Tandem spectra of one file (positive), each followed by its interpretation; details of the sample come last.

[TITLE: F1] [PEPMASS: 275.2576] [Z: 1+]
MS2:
107.0705/66 C4H11O3+ loss of C12H24
89.0602/100
85.1018/34 C6H13+ loss of C10H22O3
71.0863/65 C5H11+
57.0708/90 C4H9+
END
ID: Likely 2-(2-dodecoxyethoxy)ethanol, CCCCCCCCCCCCOCCOCCO or a close isomer (C16H34O3, [M+H]+). Likely class: Organooxygen compounds. Observed at 2324 s.
Possible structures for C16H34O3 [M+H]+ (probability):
- 0.77 2-(2-dodecoxyethoxy)ethanol, CCCCCCCCCCCCOCCOCCO
- 0.23 other

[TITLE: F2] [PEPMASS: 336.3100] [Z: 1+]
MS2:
319.2837/56
151.0963/39 C6H15O4+ loss of C12H27N
133.0858/20
107.0705/6 C4H11O3+
89.0602/100
85.1018/20 C6H13+
71.0863/32 C5H11+
57.0708/41 C4H9+
END
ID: Likely Triethylene Glycol Monododecyl Ether, CCCCCCCCCCCCOCCOCCOCCO or a close isomer (C18H38O4, [M+NH4]+). Observed at 2316 s.
Possible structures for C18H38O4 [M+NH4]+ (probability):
- 0.79 Triethylene Glycol Monododecyl Ether, CCCCCCCCCCCCOCCOCCOCCO
- 0.03 2-[2-[2-(10-methylundecoxy)ethoxy]ethoxy]ethanol, CC(C)CCCCCCCCCOCCOCCOCCO
- 0.18 other

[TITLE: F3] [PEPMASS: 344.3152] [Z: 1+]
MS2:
344.3160/28 C20H42NO3+ (precursor)
283.2632/19 C18H35O2+ loss of C2H7NO
106.0866/100 C4H12NO2+
88.0763/52 C4H10NO+
70.0659/15 C4H8N+
57.0709/4 C4H9+
END
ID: Likely N,N-bis(2-hydroxyethyl)hexadecanamide, CCCCCCCCCCCCCCCC(=O)N(CCO)CCO or a close isomer (C20H41NO3, [M+H]+). Observed at 2313 s.
Possible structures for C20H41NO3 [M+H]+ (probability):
- 0.76 N,N-bis(2-hydroxyethyl)hexadecanamide, CCCCCCCCCCCCCCCC(=O)N(CCO)CCO
- 0.24 other

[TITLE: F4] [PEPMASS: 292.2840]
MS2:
275.2576/36
268.9046/7
212.9837/8
194.9728/10
107.0706/100 C4H11O3+ loss of C12H27N
91.0554/6
89.0602/97
85.1018/41 C6H13+
71.0863/64 C5H11+
61.9839/5
57.0708/94 C4H9+
51.9389/5
END
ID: [M+NH4]+ of C16H34O3; a weak lead is 2-(2-dodecoxyethoxy)ethanol, CCCCCCCCCCCCOCCOCCO or something close to it. Observed at 2317 s.
Possible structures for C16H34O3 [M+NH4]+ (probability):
- 0.68 2-(2-dodecoxyethoxy)ethanol, CCCCCCCCCCCCOCCOCCO
- 0.03 2-[2-(10-methylundecoxy)ethoxy]ethanol, CC(C)CCCCCCCCCOCCOCCO
- 0.29 other

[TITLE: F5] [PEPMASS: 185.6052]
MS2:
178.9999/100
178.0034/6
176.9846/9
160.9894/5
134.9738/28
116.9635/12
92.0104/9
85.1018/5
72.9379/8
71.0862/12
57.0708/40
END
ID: No confident formula. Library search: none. Observed at 2320 s.

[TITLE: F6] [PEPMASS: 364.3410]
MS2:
196.1258/12
195.1225/19
177.1119/4
151.0964/4 C6H15O4+
134.0894/11
133.0858/30
107.0702/8 C4H11O3+
90.0635/25
89.0602/100
86.1052/8
85.1018/16 C6H13+
72.0898/9
71.0863/32 C5H11+
58.0742/9
57.0708/42 C4H9+
END
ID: [M+NH4]+ of C20H42O4; a weak lead is 2-[2-(2-tetradecoxyethoxy)ethoxy]ethanol, CCCCCCCCCCCCCCOCCOCCOCCO or something close to it. Observed at 2314 s.
Possible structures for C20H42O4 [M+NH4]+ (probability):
- 0.54 2-[2-(2-tetradecoxyethoxy)ethoxy]ethanol, CCCCCCCCCCCCCCOCCOCCOCCO
- 0.46 other

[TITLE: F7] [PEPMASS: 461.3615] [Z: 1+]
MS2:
149.0232/98 C8H5O3+
99.1172/10 C7H15+
85.1018/92 C6H13+
71.0863/91 C5H11+
57.0708/100 C4H9+
END
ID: [M+H]+ of C29H48O4; a weak lead is CC(C)CCCCCCCCOC(=O)c1ccccc1C(=O)OCCCCCCCC(C)C or something close to it. Likely class: Benzene and substituted derivatives. Observed at 2316 s.
Possible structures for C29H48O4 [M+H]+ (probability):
- 0.16 CC(C)CCCCCCCCOC(=O)c1ccccc1C(=O)OCCCCCCCC(C)C
- 0.08 1-O-decyl 2-O-undecyl benzene-1,2-dicarboxylate, CCCCCCCCCCCOC(=O)c1ccccc1C(=O)OCCCCCCCCCC
- 0.05 CC(C)CCCCCCCCCCOC(=O)c1ccccc1C(=O)OCCCCCC(C)C
- 0.04 1-O-decyl 2-O-(9-methyldecyl) benzene-1,2-dicarboxylate, CCCCCCCCCCOC(=O)c1ccccc1C(=O)OCCCCCCCCC(C)C
- 0.03 2-O-(8-methylnonyl) 1-O-undecyl benzene-1,2-dicarboxylate, CCCCCCCCCCCOC(=O)c1ccccc1C(=O)OCCCCCCCC(C)C
- 0.64 other

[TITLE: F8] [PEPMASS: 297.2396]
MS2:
297.2398/100 C16H34NaO3+ (precursor)
289.8300/4
279.2679/6
275.1563/4
135.1168/7 C10H15+ loss of C6H19NaO3
130.9611/4
123.1164/4 C9H15+ loss of C7H19NaO3
121.1009/7 C9H13+ loss of C7H21NaO3
121.0924/4
111.0806/5 C7H11O+ loss of C9H23NaO2
109.1018/4 C8H13+ loss of C8H21NaO3
97.1015/9 C7H13+
95.0859/11 C7H11+
93.0707/4 C7H9+
85.1015/5 C6H13+
83.0861/13 C6H11+
82.9355/3
81.0705/7 C6H9+
79.8834/3
71.0862/10 C5H11+
69.0706/11 C5H9+
57.0707/14 C4H9+
55.0551/7 C4H7+
END
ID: Likely 2-(2-dodecoxyethoxy)ethanol, CCCCCCCCCCCCOCCOCCO or a close isomer (C16H34O3, [M+Na]+). This ion alone may not settle the call. Observed at 2314 s.

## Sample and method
Acquired on: Q Exactive
Method: iterative inclusion list acquisition
Material: sewage sludge
Title: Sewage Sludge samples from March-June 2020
